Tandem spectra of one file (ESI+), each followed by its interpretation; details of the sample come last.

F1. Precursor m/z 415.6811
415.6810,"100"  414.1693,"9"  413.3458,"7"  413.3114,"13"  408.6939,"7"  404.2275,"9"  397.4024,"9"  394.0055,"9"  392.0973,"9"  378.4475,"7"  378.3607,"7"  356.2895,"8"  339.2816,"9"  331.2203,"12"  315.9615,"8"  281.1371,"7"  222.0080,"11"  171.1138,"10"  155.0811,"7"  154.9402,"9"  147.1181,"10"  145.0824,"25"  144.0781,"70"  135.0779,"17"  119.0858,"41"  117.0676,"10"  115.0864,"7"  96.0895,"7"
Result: Low-mass fragments fit 115.0864 C5H11N2O+. Retention time: 6.6 min.

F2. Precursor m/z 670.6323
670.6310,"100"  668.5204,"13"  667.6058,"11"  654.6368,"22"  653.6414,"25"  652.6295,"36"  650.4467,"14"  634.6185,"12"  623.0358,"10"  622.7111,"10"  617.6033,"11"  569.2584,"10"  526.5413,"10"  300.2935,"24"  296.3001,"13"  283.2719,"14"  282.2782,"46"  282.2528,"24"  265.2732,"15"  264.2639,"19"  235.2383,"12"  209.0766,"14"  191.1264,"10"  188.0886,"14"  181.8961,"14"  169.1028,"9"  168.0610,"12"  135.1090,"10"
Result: Ion formula probably C41H84NO5+. Retention time: 10.9 min.

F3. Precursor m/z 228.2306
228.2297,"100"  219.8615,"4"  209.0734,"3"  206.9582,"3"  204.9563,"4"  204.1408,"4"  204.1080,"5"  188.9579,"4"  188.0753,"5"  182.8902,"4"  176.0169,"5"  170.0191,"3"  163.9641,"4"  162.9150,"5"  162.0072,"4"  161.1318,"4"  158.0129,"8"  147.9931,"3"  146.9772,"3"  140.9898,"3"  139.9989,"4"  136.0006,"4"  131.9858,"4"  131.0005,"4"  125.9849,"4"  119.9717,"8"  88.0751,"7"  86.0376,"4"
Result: Low-mass fragments fit 88.0751 C4H10NO+. Retention time: 8.2 min.

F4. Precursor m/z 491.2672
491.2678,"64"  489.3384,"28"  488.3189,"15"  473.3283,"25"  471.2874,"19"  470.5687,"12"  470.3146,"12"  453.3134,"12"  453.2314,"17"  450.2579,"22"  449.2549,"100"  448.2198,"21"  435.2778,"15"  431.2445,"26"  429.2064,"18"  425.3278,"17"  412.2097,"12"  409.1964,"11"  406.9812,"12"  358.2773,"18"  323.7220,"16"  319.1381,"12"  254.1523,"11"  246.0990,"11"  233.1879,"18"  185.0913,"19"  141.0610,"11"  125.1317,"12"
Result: Losses from the precursor: C2H2O to 449.2549, C2H4O2 to 431.2445. Low-mass fragments fit 125.1317 C9H17+. Retention time: 5.9 min.

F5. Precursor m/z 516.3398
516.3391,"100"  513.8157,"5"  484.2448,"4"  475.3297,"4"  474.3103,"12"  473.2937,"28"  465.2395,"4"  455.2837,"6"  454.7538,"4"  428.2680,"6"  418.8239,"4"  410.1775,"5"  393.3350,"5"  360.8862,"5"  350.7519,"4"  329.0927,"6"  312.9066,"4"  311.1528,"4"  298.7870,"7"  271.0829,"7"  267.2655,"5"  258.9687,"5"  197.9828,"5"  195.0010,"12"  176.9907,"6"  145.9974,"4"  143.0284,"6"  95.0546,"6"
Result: Ion formula probably C25H52NNaO6P+. Retention time: 9.6 min.

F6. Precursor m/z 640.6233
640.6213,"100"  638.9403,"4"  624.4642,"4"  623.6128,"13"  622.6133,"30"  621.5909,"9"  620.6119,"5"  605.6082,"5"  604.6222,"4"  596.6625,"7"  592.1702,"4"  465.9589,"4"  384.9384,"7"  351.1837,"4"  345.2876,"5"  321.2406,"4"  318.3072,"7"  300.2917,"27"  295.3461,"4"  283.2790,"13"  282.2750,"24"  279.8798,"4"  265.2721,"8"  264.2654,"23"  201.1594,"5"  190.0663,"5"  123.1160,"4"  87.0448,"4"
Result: Ion formula C40H82NO4+; adduct and structure open. Retention time: 12.0 min.

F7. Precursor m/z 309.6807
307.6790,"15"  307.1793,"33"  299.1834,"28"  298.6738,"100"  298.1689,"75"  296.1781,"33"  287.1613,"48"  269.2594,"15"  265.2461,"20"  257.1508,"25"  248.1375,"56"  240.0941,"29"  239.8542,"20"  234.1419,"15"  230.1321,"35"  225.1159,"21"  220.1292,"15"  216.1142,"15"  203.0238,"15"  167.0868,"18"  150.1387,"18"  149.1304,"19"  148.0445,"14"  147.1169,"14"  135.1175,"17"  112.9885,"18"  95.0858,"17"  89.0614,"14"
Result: Unknown. Retention time: 7.6 min.

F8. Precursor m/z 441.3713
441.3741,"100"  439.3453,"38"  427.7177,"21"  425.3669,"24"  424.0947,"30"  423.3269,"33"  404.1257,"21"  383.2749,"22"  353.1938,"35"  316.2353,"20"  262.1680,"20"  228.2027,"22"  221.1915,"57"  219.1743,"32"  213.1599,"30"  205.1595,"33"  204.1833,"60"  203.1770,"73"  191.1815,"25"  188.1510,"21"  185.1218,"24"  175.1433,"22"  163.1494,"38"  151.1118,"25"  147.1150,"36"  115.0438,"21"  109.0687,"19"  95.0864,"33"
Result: The ion at 221.1915 would be the monomer if this is a proton-bound dimer. Low-mass fragments fit 147.1150 C11H15+. Retention time: 6.2 min.

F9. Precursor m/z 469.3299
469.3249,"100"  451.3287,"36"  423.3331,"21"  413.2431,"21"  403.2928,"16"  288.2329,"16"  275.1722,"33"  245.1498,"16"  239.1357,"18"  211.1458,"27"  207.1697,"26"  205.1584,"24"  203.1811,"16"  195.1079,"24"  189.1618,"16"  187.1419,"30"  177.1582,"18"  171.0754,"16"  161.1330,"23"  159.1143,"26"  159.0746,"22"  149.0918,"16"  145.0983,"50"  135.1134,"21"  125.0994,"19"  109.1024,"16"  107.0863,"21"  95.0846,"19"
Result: Ion formula C30H45O4+; adduct and structure open. This scan alone may not settle the call. Much of the strong signal is not assigned to this ion. Retention time: 6.2 min.

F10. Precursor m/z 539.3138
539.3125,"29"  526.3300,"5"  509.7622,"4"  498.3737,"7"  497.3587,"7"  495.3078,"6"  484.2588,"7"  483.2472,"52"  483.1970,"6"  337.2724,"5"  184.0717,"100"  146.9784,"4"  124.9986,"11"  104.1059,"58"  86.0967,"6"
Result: Losses from the precursor: C4H8 to 483.2472. Low-mass fragments fit 104.1059 C5H14NO+, 86.0967 C5H12N+. Commonly read as 104.1059 (choline), though other structures fit. Retention time: 7.3 min.

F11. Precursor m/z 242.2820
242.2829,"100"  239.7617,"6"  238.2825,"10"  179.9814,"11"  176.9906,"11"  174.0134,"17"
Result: Ion formula probably C16H36N+. Retention time: 12.1 min.

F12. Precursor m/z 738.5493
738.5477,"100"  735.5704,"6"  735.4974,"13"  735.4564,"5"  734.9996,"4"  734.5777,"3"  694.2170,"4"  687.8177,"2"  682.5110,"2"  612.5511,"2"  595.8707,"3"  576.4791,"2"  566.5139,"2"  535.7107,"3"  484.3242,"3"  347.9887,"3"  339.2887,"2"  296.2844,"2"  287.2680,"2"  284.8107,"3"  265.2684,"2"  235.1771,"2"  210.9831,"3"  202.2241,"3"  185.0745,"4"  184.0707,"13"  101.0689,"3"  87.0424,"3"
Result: Low-mass fragments fit 101.0689 C4H9N2O+, 87.0424 C4H7O2+. Retention time: 12.3 min.

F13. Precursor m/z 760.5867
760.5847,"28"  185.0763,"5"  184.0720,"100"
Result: A weak lead: PC 34:1, C42H82NO8P, [M+H]+. Estimated probability 0.69. Retention time: 12.1 min.
Peak formulas, by exact mass: m/z 760.5847 C42H83NO8P+ precursor; m/z 184.0720 C5H15NO4P+

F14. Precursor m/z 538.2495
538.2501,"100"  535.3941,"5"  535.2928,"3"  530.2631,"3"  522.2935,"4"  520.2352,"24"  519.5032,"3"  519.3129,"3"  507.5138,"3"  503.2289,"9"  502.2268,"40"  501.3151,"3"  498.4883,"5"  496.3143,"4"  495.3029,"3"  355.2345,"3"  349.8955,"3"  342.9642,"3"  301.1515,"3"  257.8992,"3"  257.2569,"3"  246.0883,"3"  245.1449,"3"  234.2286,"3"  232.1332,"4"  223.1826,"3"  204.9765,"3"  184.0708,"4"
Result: Tentative formulas, best first: C30H34F2N3O4+ (score 0.19, explains 55%); C27H35F3N3O5+ (score 0.17, explains 55%). Losses from the precursor: H2O to 520.2352, 2 H2O to 502.2268. Retention time: 5.4 min.

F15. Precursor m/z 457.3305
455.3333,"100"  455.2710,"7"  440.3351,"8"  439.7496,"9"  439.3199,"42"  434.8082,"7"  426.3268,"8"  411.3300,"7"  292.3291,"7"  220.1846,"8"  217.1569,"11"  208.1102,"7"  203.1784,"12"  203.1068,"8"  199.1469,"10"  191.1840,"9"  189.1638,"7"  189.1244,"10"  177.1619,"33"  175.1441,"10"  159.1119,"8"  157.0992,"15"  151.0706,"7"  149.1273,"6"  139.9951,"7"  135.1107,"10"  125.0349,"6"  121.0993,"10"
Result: Ion formula probably C29H45O4+. Estimated probability 0.81. Retention time: 8.5 min.
Peak formulas, by exact mass: m/z 439.3199 C29H43O3+ loss of H2O; m/z 217.1569 C15H21O+; m/z 203.1784 C15H23+; m/z 199.1469 C15H19+; m/z 189.1244 C13H17O+; m/z 177.1619 C13H21+; m/z 157.0992 C12H13+; m/z 121.0993 C9H13+

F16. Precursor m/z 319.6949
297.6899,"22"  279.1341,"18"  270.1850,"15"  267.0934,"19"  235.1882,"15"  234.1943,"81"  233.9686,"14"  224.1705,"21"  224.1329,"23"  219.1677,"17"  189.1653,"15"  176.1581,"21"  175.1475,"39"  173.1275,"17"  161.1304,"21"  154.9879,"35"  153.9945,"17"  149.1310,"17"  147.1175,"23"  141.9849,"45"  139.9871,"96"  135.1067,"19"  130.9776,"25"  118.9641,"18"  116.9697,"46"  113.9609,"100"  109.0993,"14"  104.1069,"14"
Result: Low-mass fragments fit 104.1069 C5H14NO+. Retention time: 8.5 min.

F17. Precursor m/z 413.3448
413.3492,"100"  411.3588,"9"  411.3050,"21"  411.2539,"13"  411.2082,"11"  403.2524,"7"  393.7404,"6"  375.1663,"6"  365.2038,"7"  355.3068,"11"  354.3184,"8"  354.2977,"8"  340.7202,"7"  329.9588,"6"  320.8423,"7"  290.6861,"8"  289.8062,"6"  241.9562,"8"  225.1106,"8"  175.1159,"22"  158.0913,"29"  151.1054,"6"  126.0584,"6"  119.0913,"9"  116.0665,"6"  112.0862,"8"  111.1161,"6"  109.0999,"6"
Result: Low-mass fragments fit 151.1054 C5H15N2O3+, 111.1161 C8H15+, 109.0999 C8H13+. Retention time: 7.2 min.

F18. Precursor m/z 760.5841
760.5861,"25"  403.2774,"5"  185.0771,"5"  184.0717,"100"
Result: Likely the lipid PC 34:1 (C42H82NO8P, [M+H]+). Estimated probability 0.75. Retention time: 9.7 min.
Peak formulas, by exact mass: m/z 760.5861 C42H83NO8P+ precursor; m/z 184.0717 C5H15NO4P+

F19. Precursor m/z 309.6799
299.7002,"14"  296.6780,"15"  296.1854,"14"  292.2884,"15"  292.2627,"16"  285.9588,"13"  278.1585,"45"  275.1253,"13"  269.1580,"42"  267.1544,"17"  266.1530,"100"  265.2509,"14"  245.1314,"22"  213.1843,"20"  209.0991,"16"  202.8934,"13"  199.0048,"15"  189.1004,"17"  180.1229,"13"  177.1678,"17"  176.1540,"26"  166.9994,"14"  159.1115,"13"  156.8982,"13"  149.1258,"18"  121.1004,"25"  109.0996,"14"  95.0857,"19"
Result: Low-mass fragments fit 109.0996 C8H13+, 95.0857 C7H11+. Retention time: 8.5 min.

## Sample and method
Organism or sample type: Mus musculus
Mass spectrometer: maXis
Study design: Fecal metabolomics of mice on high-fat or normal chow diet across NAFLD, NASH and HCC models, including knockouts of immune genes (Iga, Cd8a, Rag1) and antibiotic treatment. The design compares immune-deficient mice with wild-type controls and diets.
Sample metadata: time: 6 months; material: feces; strain: C57Bl/6; extract: ethanol-water (9:1); method: reverse phase C18, ESI positive, maXis Impact HD; antibiotics: none; treatment: normal chow diet; genotype: wild type
Project: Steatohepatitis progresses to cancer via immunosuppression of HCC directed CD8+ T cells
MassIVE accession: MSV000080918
